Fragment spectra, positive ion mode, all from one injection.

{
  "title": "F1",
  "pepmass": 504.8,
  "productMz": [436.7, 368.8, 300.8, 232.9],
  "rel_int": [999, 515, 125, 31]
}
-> Reads as inorganic or metal-containing ion. Observed at 101 s.

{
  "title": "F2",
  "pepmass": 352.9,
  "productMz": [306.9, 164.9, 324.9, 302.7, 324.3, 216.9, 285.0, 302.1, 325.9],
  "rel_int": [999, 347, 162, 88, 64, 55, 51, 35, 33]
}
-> Reads as inorganic or metal-containing ion. Observed at 92 s.

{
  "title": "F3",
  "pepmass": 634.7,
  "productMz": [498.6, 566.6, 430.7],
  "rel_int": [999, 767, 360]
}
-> Reads as inorganic or metal-containing ion. Observed at 98 s.

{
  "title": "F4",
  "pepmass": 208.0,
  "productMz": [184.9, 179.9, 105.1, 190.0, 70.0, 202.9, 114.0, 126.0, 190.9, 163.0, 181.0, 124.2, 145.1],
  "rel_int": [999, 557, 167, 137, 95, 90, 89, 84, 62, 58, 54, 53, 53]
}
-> Reads as inorganic or metal-containing ion. Observed at 21 s.

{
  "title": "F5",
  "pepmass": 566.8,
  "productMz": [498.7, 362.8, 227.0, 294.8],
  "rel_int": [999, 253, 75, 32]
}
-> Reads as inorganic or metal-containing ion. Observed at 97 s.

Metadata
Instrument: LTQ Advantage Max spectrometer
Study design: Purified secondary metabolites from marine cyanobacteria were analysed by mass spectrometry, apparently as reference spectra for a molecular networking library. The runs are individual compounds, not a comparative experiment.
Run type: standard
Method: LTQ Advantage Max
Data set: Cyanobacteria, secondary metabolites
